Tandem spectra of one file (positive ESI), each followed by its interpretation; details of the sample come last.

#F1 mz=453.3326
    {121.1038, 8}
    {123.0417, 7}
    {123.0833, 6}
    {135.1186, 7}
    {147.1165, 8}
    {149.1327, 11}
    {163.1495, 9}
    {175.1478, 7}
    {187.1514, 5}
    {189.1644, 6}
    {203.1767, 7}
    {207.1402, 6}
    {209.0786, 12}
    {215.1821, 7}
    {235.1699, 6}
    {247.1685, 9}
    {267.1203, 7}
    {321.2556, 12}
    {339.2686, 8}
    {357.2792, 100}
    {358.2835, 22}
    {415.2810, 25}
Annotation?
Tentative formulas, best first: C25H45N2O5+ (43% of fragment height). Fragments with one fitting formula: 149.1327 C11H17+. Retention time: 6.5 min.

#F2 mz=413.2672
    {95.0859, 7} C7H11+
    {97.0654, 14} C6H9O+
    {99.0453, 8} C5H7O2+
    {107.0845, 14}
    {119.0861, 17} C9H11+
    {121.1016, 13}
    {123.0804, 28}
    {137.0977, 8}
    {159.1177, 7} C12H15+
    {161.1334, 9} C12H17+
    {165.0908, 8} C10H13O2+
    {167.1098, 7}
    {175.1411, 7}
    {183.0671, 10}
    {197.0778, 7}
    {207.1066, 7}
    {209.0766, 19}
    {223.0961, 6}
    {255.1214, 11}
    {263.2034, 8}
    {411.2532, 16}
    {413.2663, 100} C24H38NaO4+ (precursor)
Annotation?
Best ion formula, uncertain: C24H38NaO4+. (p = 0.70). Retention time: 6.2 min.

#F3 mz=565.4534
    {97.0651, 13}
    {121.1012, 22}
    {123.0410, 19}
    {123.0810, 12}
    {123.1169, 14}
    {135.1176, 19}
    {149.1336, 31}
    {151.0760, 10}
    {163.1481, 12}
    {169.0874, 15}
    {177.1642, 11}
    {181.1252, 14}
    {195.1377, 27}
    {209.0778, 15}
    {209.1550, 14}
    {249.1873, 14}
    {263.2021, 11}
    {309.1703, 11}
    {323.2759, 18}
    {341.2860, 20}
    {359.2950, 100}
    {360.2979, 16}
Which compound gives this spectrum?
Fragments with one fitting formula: 163.1481 C12H19+, 151.0760 C9H11O2+, 135.1176 C10H15+, 123.1169 C9H15+, 97.0651 C6H9O+. Retention time: 7.4 min.

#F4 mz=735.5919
    {97.0650, 7} C6H9O+
    {123.0412, 10}
    {135.1182, 16} C10H15+
    {137.0573, 11}
    {149.1323, 19} C11H17+
    {163.1489, 17} C12H19+
    {177.1643, 7} C13H21+
    {181.0836, 10}
    {189.1653, 7} C14H21+
    {195.1380, 13} C12H19O2+
    {197.0798, 7}
    {203.1801, 8} C15H23+
    {209.0797, 7}
    {209.1549, 9} C13H21O2+
    {249.1854, 13} C16H25O2+
    {255.1239, 8}
    {263.2022, 11} C17H27O2+
    {277.2164, 8} C18H29O2+
    {323.2739, 27} C24H35+
    {341.2861, 21} C24H37O+
    {359.2946, 100} C24H39O2+
    {360.2973, 30}
Identity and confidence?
Best ion formula, uncertain: C48H79O5+. (p = 0.58). Retention time: 7.4 min.
Possible structures for C48H78O5 [M+H]+ (probability): 41% CC(CCC(=O)OC1CCC2(C)C(CCC3C2CCC2(C)C(C(C)CCC(=O)O)CCC32)C1)C1CCC2C3CCC4CC(O)CCC4(C)C3CCC12C; 59% not listed

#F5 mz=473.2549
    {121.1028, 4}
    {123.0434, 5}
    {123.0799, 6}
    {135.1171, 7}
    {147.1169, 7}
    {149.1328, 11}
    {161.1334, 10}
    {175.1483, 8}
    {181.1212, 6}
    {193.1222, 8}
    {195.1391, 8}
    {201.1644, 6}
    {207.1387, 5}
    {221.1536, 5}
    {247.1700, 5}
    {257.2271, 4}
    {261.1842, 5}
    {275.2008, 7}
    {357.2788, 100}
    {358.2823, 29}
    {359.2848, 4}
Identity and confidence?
Ion formula C24H41O7S+; adduct and structure open. Retention time: 5.6 min.

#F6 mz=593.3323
    {124.0763, 5} C7H10NO+
    {180.1024, 100} C10H14NO2+
    {181.1053, 10}
    {303.1701, 56} C17H23N2O3+
    {304.1740, 13}
    {343.1651, 15} C19H23N2O4+
    {344.1727, 11} C19H24N2O4+•
    {468.2492, 11} C26H34N3O5+ (loss of C7H11NO)
Best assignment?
[M+H]+ of C33H44N4O6; best candidate, uncertain: Urobilinogen, CCC1=C(C)C(Cc2[nH]c(Cc3[nH]c(CC4NC(=O)C(C)=C4CC)c(C)c3CCC(=O)O)c(CCC(=O)O)c2C)NC1=O. Class: Tetrapyrroles and derivatives. (p = 0.65). Retention time: 5.8 min.
Possible structures for C33H44N4O6 [M+H]+ (probability): 65% Urobilinogen, CCC1=C(C)C(Cc2[nH]c(Cc3[nH]c(CC4NC(=O)C(C)=C4CC)c(C)c3CCC(=O)O)c(CCC(=O)O)c2C)NC1=O; 6% CCC1=C(C)C(Cc2[nH]c(Cc3[nH]c(CC4NC(=O)C(CC)=C4C)c(C)c3CCC(=O)O)c(CCC(=O)O)c2C)NC1=O; 29% not listed

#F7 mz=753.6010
    {95.0863, 12} C7H11+
    {97.0642, 12} C6H9O+
    {123.0432, 19}
    {135.1173, 16} C10H15+
    {137.0582, 22}
    {149.1343, 18}
    {181.0841, 12}
    {193.0856, 12} C11H13O3+
    {195.1383, 19} C12H19O2+
    {197.0813, 14}
    {209.0783, 19}
    {237.1104, 19}
    {255.1207, 18}
    {323.2711, 17}
    {339.2701, 18} C24H35O+
    {341.1584, 12}
    {341.2861, 14} C24H37O+
    {357.2802, 40} C24H37O2+
    {359.2967, 100} C24H39O2+
    {360.2964, 38}
    {375.2918, 14} C24H39O3+
    {383.1685, 12}
What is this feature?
Best ion formula, uncertain: C48H81O6+. A better scan would help confirm this. (p = 0.86). Retention time: 7.5 min.

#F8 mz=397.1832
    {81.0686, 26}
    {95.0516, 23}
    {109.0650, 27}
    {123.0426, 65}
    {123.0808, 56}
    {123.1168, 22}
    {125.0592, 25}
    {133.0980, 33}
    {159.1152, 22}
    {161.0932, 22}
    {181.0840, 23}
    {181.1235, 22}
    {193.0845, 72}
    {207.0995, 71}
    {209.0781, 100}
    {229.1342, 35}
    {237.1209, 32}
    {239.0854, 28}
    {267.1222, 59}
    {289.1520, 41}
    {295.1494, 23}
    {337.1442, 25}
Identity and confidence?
Tentative formulas, best first: C16H25N6O6+ (80% of fragment height). Fragments with one fitting formula: 161.0932 C6H13N2O3+, 133.0980 C5H13N2O2+, 123.1168 C9H15+, 109.0650 C7H9O+. Retention time: 5.5 min.

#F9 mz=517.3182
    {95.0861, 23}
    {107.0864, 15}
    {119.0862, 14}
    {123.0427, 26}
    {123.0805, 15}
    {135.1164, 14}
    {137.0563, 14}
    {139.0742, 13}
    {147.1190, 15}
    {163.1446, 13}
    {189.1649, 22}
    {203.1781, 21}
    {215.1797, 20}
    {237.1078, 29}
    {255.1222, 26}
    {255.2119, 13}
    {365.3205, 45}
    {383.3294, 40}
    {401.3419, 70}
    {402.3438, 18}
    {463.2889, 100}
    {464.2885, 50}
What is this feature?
Best ion formula, uncertain: C27H49O7S+. Retention time: 5.9 min.

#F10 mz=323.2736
    {93.0690, 28}
    {95.0858, 24} C7H11+
    {105.0707, 36} C8H9+
    {107.0861, 33} C8H11+
    {109.1021, 32} C8H13+
    {121.1014, 32}
    {123.1163, 22} C9H15+
    {131.0857, 23} C10H11+ (loss of C14H24)
    {133.1012, 38} C10H13+ (loss of C14H22)
    {135.1165, 30} C10H15+ (loss of C14H20)
    {145.1012, 35} C11H13+ (loss of C13H22)
    {147.1175, 23} C11H15+ (loss of C13H20)
    {159.1177, 57} C12H15+ (loss of C12H20)
    {161.1344, 25}
    {173.1333, 23} C13H17+ (loss of C11H18)
    {187.1486, 36} C14H19+ (loss of C10H16)
    {199.1498, 25}
    {213.1642, 53} C16H21+ (loss of C8H14)
    {215.1804, 31} C16H23+ (loss of C8H12)
    {227.1804, 35} C17H23+ (loss of C7H12)
    {229.1956, 31} C17H25+ (loss of C7H10)
    {323.2741, 100} C24H35+ (precursor)
What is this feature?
Best ion formula, uncertain: C24H35+. (p = 0.76). Retention time: 7.4 min.
Possible structures for C24H38O2 [M+H-2H2O]+ (probability): 19% CC(CCC=O)C1CCC2C3CCC4CC(=O)CCC4(C)C3CCC12C; 10% CC(CCC=O)C1CCC2C3C(=O)CC4CCCCC4(C)C3CCC12C; 6% CC(CCC=O)C1CCC2C3CCC4CCCCC4(C)C3CC(=O)C12C; 65% not listed

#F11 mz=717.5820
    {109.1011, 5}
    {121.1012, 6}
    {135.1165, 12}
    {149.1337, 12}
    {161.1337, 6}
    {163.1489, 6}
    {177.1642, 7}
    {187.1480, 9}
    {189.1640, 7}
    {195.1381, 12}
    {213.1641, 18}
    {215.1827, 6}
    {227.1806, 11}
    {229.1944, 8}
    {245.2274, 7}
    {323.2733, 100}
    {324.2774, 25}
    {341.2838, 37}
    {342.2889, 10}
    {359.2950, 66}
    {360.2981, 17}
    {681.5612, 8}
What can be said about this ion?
Possibly a dimer of the ion at 359.2950. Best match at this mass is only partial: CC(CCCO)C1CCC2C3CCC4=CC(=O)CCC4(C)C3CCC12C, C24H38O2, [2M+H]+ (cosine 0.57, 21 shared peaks). Fragments with one fitting formula: 163.1489 C12H19+, 109.1011 C8H13+. Retention time: 6.1 min.

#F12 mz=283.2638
    {69.0700, 45} C5H9+
    {79.0539, 40} C6H7+
    {81.0712, 58}
    {83.0859, 63} C6H11+
    {91.0541, 23} C7H7+ (loss of C11H28O2)
    {93.0703, 99} C7H9+ (loss of C11H26O2)
    {95.0863, 100} C7H11+ (loss of C11H24O2)
    {97.0655, 58} C6H9O+ (loss of C12H26O)
    {97.1013, 71} C7H13+ (loss of C11H22O2)
    {107.0864, 98} C8H11+ (loss of C10H24O2)
    {109.1014, 51} C8H13+ (loss of C10H22O2)
    {111.0814, 33} C7H11O+ (loss of C11H24O)
    {121.1014, 97}
    {123.0815, 36}
    {125.0965, 32} C8H13O+ (loss of C10H22O)
    {135.1182, 83}
    {139.1124, 33} C9H15O+ (loss of C9H20O)
    {149.1336, 45} C11H17+ (loss of C7H18O2)
    {153.1272, 33} C10H17O+ (loss of C8H18O)
    {163.1479, 52}
    {191.1795, 23}
    {247.2439, 25}
Which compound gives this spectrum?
Ion C18H35O2+, likely [M+H]+ of C18H34O2; structure open. (p = 0.85). Retention time: 7.6 min.

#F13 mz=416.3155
    {107.0860, 41} C8H11+
    {119.0863, 27} C9H11+
    {121.1009, 37}
    {133.1013, 33} C10H13+
    {135.1180, 47} C10H15+
    {147.1172, 31} C11H15+
    {149.1319, 29}
    {159.1179, 32} C12H15+
    {161.1334, 45} C12H17+
    {163.1494, 23} C12H19+
    {173.1324, 23} C13H17+
    {189.1641, 25} C14H21+
    {201.1639, 29} C15H21+
    {213.1641, 46} C16H21+
    {215.1786, 46}
    {227.1813, 32}
    {229.1950, 30} C17H25+ (loss of C9H17NO3)
    {241.1954, 27} C18H25+ (loss of C8H17NO3)
    {323.2740, 100} C24H35+ (loss of C2H7NO3)
    {324.2761, 33}
    {341.2858, 96} C24H37O+ (loss of C2H5NO2)
    {416.3155, 23} C26H42NO3+ (precursor)
Annotation?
Likely Glycolithocholic acid, CC(CCC(=O)NCC(=O)O)C1CCC2C3CCC4CC(O)CCC4(C)C3CCC12C or a close isomer (C26H43NO4, [M+H-H2O]+). Class: Steroids and steroid derivatives. (p = 0.89). Retention time: 5.6 min.
Possible structures (probability): 31% Glycolithocholic acid, CC(CCC(=O)NCC(=O)O)C1CCC2C3CCC4CC(O)CCC4(C)C3CCC12C as [M+H-H2O]+; 3% CC(CCC(=O)NCC(=O)O)C1CCC2C3CCC4CC=CCC4(C)C3CCC12C as [M+H]+ (in silico); 66% not listed

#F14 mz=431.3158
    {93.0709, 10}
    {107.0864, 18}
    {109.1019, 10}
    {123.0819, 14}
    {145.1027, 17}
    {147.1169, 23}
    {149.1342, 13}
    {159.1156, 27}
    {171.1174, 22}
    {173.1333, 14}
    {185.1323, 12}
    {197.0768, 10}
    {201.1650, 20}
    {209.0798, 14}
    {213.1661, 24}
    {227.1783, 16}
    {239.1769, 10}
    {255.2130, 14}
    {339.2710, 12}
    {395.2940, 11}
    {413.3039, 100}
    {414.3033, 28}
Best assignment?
Ion formula C27H43O4+; adduct and structure open. A better scan would help confirm this. Retention time: 5.8 min.

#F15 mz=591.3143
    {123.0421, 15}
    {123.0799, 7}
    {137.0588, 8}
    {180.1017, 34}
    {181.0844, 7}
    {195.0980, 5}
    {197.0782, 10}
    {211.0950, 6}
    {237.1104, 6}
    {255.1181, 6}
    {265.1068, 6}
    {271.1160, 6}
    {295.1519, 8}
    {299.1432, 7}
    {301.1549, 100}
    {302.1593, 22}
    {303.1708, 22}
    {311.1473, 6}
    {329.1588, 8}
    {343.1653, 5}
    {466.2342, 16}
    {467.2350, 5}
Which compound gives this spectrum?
Unassigned. Retention time: 7.2 min.

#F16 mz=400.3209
    {81.0705, 25} C6H9+
    {95.0861, 60} C7H11+
    {107.0862, 56} C8H11+
    {109.1007, 64} C8H13+
    {121.1016, 65}
    {123.1168, 27} C9H15+
    {135.1174, 99} C10H15+
    {147.1170, 33} C11H15+
    {149.1331, 99} C11H17+
    {159.1178, 24} C12H15+
    {161.1325, 31} C12H17+
    {163.1478, 54} C12H19+
    {175.1491, 27} C13H19+
    {177.1638, 30} C13H21+
    {187.1487, 32} C14H19+
    {189.1642, 26} C14H21+
    {195.1376, 27} C12H19O2+
    {213.1665, 26}
    {249.1855, 24} C16H25O2+ (loss of C10H17N)
    {263.2000, 23}
    {323.2745, 100} C24H35+ (loss of C2H7NO2)
    {359.2946, 75} C24H39O2+ (loss of C2H3N)
Which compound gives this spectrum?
Ion formula C26H42NO2+; adduct and structure open. Class: Steroids and steroid derivatives. A better scan would help confirm this. (p = 0.93). Retention time: 7.4 min.

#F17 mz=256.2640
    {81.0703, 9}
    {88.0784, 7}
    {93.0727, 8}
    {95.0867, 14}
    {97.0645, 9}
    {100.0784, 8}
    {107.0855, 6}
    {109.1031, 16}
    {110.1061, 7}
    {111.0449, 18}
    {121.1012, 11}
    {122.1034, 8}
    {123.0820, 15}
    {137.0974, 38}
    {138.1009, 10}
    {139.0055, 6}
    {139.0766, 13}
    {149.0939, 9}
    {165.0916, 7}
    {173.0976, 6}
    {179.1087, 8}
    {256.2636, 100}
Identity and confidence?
Ion formula C16H34NO+; adduct and structure open. A better scan would help confirm this. Retention time: 8.2 min.

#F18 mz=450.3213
    {107.0865, 20} C8H11+
    {121.1010, 14}
    {133.1017, 17} C10H13+
    {135.1163, 28} C10H15+
    {147.1169, 15} C11H15+
    {149.1332, 13} C11H17+
    {158.0817, 21} C7H12NO3+ (piece *C(C)CCC(=O)NCC(=O)O)
    {159.1182, 20} C12H15+
    {161.1323, 25} C12H17+
    {175.1485, 15} C13H19+
    {201.1646, 19} C15H21+
    {211.1489, 26} C16H19+
    {213.1639, 16} C16H21+
    {215.1796, 29} C16H23+
    {227.1803, 16} C17H23+
    {229.1604, 23}
    {229.1942, 13}
    {321.2580, 43} C24H33+ (loss of C2H11NO5)
    {339.2679, 60} C24H35O+ (loss of C2H9NO4)
    {340.2716, 17}
    {414.3004, 100} C26H40NO3+ (loss of 2 H2O)
    {415.3047, 28}
What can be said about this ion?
[M+H]+ of C26H43NO5, probably Glycoursodeoxycholic acid, CC(CCC(=O)NCC(=O)O)C1CCC2C3C(O)CC4CC(O)CCC4(C)C3CCC12C. Class: Steroids and steroid derivatives. (p = 0.82). Retention time: 5.9 min.
Possible structures for C26H43NO5 [M+H]+ (probability): 82% Glycoursodeoxycholic acid, CC(CCC(=O)NCC(=O)O)C1CCC2C3C(O)CC4CC(O)CCC4(C)C3CCC12C; 3% glycodeoxycholic acid, CC(CCC(=O)NCC(=O)O)C1CCC2C3CCC4CC(O)CCC4(C)C3CC(O)C12C; 15% not listed

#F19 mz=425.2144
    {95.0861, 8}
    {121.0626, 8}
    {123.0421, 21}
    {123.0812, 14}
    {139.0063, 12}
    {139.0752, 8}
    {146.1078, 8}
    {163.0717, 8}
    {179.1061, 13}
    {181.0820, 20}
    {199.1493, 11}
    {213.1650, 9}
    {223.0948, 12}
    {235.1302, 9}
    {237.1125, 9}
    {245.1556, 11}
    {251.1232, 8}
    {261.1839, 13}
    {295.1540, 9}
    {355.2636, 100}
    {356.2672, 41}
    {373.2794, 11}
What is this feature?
Best ion formula, uncertain: C20H34NaO8+. The call may need more than this one scan. Much of the strong signal is not assigned to this ion. Retention time: 5.7 min.

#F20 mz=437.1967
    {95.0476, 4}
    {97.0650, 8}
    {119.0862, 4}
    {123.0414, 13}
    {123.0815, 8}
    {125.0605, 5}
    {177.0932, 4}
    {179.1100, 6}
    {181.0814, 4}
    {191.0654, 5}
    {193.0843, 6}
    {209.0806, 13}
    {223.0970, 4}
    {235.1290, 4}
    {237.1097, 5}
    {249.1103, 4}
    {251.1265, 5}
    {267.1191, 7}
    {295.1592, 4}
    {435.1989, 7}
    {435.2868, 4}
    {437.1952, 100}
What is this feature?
Fragments with one fitting formula: 125.0605 C7H9O2+, 119.0862 C9H11+, 97.0650 C6H9O+. Retention time: 6.3 min.

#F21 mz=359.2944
    {81.0708, 36} C6H9+
    {93.0709, 37} C7H9+
    {95.0862, 75} C7H11+
    {107.0852, 63} C8H11+
    {109.1019, 53} C8H13+
    {119.0860, 38} C9H11+
    {121.1021, 80}
    {133.1020, 52} C10H13+
    {135.1174, 97} C10H15+
    {145.1014, 24} C11H13+
    {147.1174, 60} C11H15+
    {149.1328, 100} C11H17+
    {159.1160, 25}
    {161.1316, 44}
    {163.1489, 52} C12H19+ (loss of C12H20O2)
    {175.1486, 29} C13H19+ (loss of C11H20O2)
    {177.1270, 25} C12H17O+ (loss of C12H22O)
    {177.1632, 25}
    {187.1487, 27} C14H19+ (loss of C10H20O2)
    {189.1629, 25}
    {195.1365, 42}
    {359.2932, 38} C24H39O2+ (precursor)
Which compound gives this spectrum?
[M+H-H2O]+ of C24H40O3; best candidate, uncertain: Lithocholic acid, CC(CCC(=O)O)C1CCC2C3CCC4CC(O)CCC4(C)C3CCC12C. Class: Steroids and steroid derivatives. (p = 0.59). Retention time: 6.2 min.
Possible structures for C24H40O3 [M+H-H2O]+ (probability): 59% Lithocholic acid, CC(CCC(=O)O)C1CCC2C3CCC4CC(O)CCC4(C)C3CCC12C; 4% CC(CCC(=O)O)C1CCC2C3CCC4CCCC(O)C4(C)C3CCC12C; 3% 7alpha-Hydroxy-5beta-cholan-24-oic Acid, CC(CCC(=O)O)C1CCC2C3C(O)CC4CCCCC4(C)C3CCC12C; 34% not listed

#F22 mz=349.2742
    {93.0702, 21} C7H9+
    {95.0862, 11} C7H11+
    {97.0647, 19} C6H9O+
    {101.0599, 10} C5H9O2+
    {107.0859, 13} C8H11+
    {109.0650, 20} C7H9O+
    {121.1015, 19}
    {123.0807, 100}
    {124.0857, 12}
    {133.1018, 11} C10H13+
    {137.0981, 16}
    {159.1175, 15} C12H15+ (loss of C10H22O3)
    {161.1340, 11}
    {163.0762, 10} C10H11O2+ (loss of C12H26O)
    {179.1435, 79} C12H19O+ (loss of C10H18O2)
    {235.0912, 12}
    {289.1406, 11}
    {293.1312, 14}
    {293.2115, 75} C18H29O3+ (loss of C4H8)
    {294.2167, 14}
    {347.2577, 14}
    {349.2746, 87} C22H37O3+ (precursor)
Annotation?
Ion C22H37O3+, likely [M+H]+ of C22H36O3; structure open. (p = 0.86). Retention time: 7.7 min.

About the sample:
Organism listed for the study: Homo sapiens
Mass spectrometer: maXis
Method: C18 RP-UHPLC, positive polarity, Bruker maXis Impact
Extract: ethanol
Study: CIAO C18-LC-MS/MS Positive Polarity
